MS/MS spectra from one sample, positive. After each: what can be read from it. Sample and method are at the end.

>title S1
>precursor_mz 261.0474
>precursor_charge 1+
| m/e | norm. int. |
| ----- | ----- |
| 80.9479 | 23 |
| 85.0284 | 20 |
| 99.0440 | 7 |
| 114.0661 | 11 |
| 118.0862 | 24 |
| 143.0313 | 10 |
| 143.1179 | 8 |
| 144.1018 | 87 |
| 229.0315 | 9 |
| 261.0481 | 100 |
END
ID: Fragments with one fitting formula: 99.0440 C5H7O2+, 85.0284 C4H5O2+. RT = 0.3 min

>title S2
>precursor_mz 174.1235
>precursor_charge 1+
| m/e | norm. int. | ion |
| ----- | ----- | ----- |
| 60.0560 | 21 |  |
| 70.0654 | 29 | C4H8N+ |
| 71.0606 | 14 | C3H7N2+ |
| 84.0808 | 43 | C5H10N+ (loss of C2H6N2O2) |
| 87.0440 | 21 | C4H7O2+ (loss of C3H9N3) |
| 104.0705 | 13 | C4H10NO2+ (loss of C3H6N2) |
| 114.0661 | 21 | C4H8N3O+ (loss of C3H8O) |
| 116.0705 | 28 | C5H10NO2+ (loss of C2H6N2) |
| 130.0863 | 34 | C6H12NO2+ (loss of CH4N2) |
| 174.1238 | 100 | C7H16N3O2+ (precursor) |
END
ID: C7H16N3O2+; most likely C7H15N3O2 as [M+H]+. No structure assigned. Likely class: Carboxylic acids and derivatives. RT = 0.3 min.
Chance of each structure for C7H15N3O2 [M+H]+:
NIO, CC(=N)NCCCC(N)C(=O)O, p=12%
not listed, p=88%

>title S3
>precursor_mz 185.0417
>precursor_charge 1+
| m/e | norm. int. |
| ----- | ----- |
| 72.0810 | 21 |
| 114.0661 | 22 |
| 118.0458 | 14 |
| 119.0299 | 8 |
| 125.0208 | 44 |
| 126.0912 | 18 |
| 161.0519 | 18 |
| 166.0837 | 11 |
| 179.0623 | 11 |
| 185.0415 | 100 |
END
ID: Ion formula probably C6H10NaO5+. This scan alone may not settle the call. RT = 0.3 min

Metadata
Organism or sample type: Homo sapiens
Acquired on: Q Exactive
Study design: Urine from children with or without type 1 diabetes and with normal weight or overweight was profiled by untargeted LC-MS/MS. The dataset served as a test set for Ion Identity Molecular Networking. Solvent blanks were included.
Method: C18 RP-UHPLC, positive mode, Q Exactive
Material: urine
Dataset: IIN - Seed Urine Data
